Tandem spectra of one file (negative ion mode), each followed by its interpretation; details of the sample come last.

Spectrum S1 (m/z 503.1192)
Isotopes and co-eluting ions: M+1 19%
[298.1932,7] [299.1434,100] [341.1021,6](C19H17O6-) [488.1921,46]
Tentative composition C24H23O12-. A better scan would help confirm this. RT 51.6 min. Collision energy 35.

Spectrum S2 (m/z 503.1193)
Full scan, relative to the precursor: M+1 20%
[298.2300,11] [299.0564,100](C16H11O6-) [341.1617,5] [443.2171,4] [488.1254,58]
Tentative composition C24H23O12-. A better scan would help confirm this. RT 51.7 min. Collision energy 35.

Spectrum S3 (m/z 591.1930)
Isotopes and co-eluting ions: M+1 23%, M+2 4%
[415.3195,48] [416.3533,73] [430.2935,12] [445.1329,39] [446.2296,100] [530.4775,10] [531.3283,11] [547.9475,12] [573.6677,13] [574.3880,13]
Tentative composition C25H35O16-. Some main peaks are unassigned, so the spectrum may be mixed. RT 51.7 min. Collision energy 35.

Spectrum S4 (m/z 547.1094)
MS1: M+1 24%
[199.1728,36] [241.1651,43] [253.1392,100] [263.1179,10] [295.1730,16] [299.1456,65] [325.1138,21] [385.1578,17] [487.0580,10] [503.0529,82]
Tentative composition C25H23O14-. A better scan would help confirm this. Some main peaks are unassigned, so the spectrum may be mixed. RT 51.7 min. Collision energy 35.

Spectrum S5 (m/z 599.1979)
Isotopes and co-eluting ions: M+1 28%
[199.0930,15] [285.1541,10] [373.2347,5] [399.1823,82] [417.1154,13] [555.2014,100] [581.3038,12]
Tentative composition C27H35O15-. A better scan would help confirm this. RT 51.7 min. Collision energy 35.

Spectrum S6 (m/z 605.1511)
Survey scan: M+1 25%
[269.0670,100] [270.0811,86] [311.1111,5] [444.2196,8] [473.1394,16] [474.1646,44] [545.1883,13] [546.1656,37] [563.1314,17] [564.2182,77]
Tentative composition C28H29O15-. A better scan would help confirm this. Some main peaks are unassigned, so the spectrum may be mixed. RT 51.8 min. Collision energy 35.

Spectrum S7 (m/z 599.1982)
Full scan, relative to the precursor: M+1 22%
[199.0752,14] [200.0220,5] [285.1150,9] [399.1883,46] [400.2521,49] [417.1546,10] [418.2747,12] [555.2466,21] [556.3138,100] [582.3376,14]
Tentative composition C27H35O15-. A better scan would help confirm this. Some main peaks are unassigned, so the spectrum may be mixed. RT 51.9 min. Collision energy 35.

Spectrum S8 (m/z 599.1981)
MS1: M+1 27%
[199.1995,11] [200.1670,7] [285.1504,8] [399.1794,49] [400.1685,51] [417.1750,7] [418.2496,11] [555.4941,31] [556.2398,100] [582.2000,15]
Tentative composition C27H35O15-. A better scan would help confirm this. Some main peaks are unassigned, so the spectrum may be mixed. RT 51.9 min. Collision energy 35.

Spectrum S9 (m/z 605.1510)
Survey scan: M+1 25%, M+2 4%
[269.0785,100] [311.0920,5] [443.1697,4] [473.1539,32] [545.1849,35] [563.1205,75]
Tentative composition C28H29O15-. A better scan would help confirm this. Some main peaks are unassigned, so the spectrum may be mixed. RT 51.9 min. Collision energy 35.

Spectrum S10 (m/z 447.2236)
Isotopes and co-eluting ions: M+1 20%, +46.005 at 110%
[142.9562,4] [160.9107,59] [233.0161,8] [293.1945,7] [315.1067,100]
Tentative composition C21H35O10-. Another ion of the same compound would help confirm this. RT 51.9 min. Collision energy 35.

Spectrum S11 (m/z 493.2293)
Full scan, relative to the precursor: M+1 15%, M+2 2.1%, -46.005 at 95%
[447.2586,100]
Tentative composition C22H37O12-. A better scan would help confirm this. Some main peaks are unassigned, so the spectrum may be mixed. RT 52.0 min. Collision energy 35.

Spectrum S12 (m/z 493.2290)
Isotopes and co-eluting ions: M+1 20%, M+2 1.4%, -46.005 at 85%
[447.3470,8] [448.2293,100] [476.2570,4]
Tentative composition C22H37O12-. A better scan would help confirm this. RT 52.0 min. Collision energy 35.

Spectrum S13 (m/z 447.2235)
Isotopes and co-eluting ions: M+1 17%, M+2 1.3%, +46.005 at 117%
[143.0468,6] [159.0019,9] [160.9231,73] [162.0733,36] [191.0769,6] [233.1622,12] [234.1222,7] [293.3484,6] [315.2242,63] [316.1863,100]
Tentative composition C21H35O10-. Another ion of the same compound would help confirm this. Some main peaks are unassigned, so the spectrum may be mixed. RT 52.0 min. Collision energy 35.

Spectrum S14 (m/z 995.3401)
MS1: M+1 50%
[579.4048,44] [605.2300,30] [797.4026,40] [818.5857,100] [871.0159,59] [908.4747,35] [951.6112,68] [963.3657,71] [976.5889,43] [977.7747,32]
Tentative composition C46H59O24-. Some main peaks are unassigned, so the spectrum may be mixed. RT 52.0 min. Collision energy 35.

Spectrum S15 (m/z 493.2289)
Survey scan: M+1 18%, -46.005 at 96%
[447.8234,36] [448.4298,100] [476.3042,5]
Tentative composition C22H37O12-. A better scan would help confirm this. Some main peaks are unassigned, so the spectrum may be mixed. RT 52.0 min. Collision energy 35.

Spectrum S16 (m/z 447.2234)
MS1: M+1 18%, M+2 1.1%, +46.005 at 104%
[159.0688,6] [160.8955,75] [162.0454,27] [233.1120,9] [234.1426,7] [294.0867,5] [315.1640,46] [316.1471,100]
Tentative composition C21H35O10-. A better scan would help confirm this. Some main peaks are unassigned, so the spectrum may be mixed. RT 52.0 min. Collision energy 35.

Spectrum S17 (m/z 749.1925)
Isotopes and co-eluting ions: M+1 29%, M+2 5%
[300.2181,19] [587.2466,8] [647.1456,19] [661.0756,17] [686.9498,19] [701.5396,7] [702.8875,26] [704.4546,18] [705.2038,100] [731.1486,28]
Tentative composition C34H37O19-. Some main peaks are unassigned, so the spectrum may be mixed. RT 52.1 min. Collision energy 35.

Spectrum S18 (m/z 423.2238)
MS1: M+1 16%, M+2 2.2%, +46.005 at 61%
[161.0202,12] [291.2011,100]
Ion formula C19H35O10-; adduct and structure open. A better scan would help confirm this. RT 52.3 min. Collision energy 35.

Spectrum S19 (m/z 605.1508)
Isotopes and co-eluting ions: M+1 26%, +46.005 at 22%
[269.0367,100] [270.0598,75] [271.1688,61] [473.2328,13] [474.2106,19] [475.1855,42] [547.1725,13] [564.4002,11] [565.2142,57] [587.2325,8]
Tentative composition C28H29O15-. A better scan would help confirm this. Some main peaks are unassigned, so the spectrum may be mixed. RT 52.3 min. Collision energy 35.

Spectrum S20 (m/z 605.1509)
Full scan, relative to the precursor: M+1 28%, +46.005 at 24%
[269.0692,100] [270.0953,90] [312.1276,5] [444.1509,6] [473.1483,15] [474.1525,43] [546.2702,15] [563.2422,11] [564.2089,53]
Tentative composition C28H29O15-. RT 52.3 min. Collision energy 35.

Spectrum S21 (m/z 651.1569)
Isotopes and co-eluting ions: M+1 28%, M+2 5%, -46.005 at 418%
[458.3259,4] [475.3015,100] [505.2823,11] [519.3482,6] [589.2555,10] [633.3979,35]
Tentative composition C29H31O17-. Another ion of the same compound would help confirm this. Some main peaks are unassigned, so the spectrum may be mixed. RT 52.3 min. Collision energy 35.

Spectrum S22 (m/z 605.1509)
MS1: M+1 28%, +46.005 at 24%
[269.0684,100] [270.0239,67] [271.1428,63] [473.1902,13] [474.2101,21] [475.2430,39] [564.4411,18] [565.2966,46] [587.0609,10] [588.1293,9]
Tentative composition C28H29O15-. A better scan would help confirm this. Some main peaks are unassigned, so the spectrum may be mixed. RT 52.3 min. Collision energy 35.

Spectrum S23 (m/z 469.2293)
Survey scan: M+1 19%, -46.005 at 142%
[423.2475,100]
Ion formula C20H37O12-; adduct and structure open. Another ion of the same compound would help confirm this. Some main peaks are unassigned, so the spectrum may be mixed. RT 52.3 min. Collision energy 35.

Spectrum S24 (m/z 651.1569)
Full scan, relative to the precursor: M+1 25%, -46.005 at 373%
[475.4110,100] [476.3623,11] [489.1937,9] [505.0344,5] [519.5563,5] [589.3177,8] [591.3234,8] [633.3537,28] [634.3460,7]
Tentative composition C29H31O17-. Another ion of the same compound would help confirm this. Some main peaks are unassigned, so the spectrum may be mixed. RT 52.4 min. Collision energy 35.

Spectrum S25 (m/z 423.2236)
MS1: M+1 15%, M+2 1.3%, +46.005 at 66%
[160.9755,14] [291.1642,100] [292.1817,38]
Ion formula C19H35O10-; adduct and structure open. A better scan would help confirm this. RT 52.4 min. Collision energy 35.

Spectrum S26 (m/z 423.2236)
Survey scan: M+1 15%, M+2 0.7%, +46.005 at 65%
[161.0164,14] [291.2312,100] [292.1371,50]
Ion formula C19H35O10-; adduct and structure open. A better scan would help confirm this. Some main peaks are unassigned, so the spectrum may be mixed. RT 52.4 min. Collision energy 35.

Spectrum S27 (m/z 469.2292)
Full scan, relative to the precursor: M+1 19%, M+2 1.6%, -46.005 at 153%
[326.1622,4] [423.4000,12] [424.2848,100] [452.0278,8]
Ion formula C20H37O12-; adduct and structure open. Another ion of the same compound would help confirm this. Some main peaks are unassigned, so the spectrum may be mixed. RT 52.4 min. Collision energy 35.

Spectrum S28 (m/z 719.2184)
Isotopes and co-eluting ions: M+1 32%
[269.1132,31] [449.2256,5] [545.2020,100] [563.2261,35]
Candidate ion formulas, none certain: C28H40N4O16P- (score 0.13, explains 90%). RT 52.5 min. Collision energy 35.

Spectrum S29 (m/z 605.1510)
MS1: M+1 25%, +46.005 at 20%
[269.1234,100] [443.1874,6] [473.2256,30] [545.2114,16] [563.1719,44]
Tentative composition C28H29O15-. A better scan would help confirm this. RT 52.5 min. Collision energy 35.

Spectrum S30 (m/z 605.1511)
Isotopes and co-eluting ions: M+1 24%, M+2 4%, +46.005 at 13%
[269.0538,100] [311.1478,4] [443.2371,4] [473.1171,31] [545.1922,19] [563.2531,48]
Tentative composition C28H29O15-. A better scan would help confirm this. RT 52.5 min. Collision energy 35.

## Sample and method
Listed for the study as a whole: Petroselinum crispum, blank sample
Acquired on: LTQ-FT (Thermo Fisher Scientific)
Sample: cultivar: Paramount; treatment: greenhouse grown, 34S labeled; tissue: shoot; organism: Petroselinum crispum
Data set: LC-MS analysis of parsley
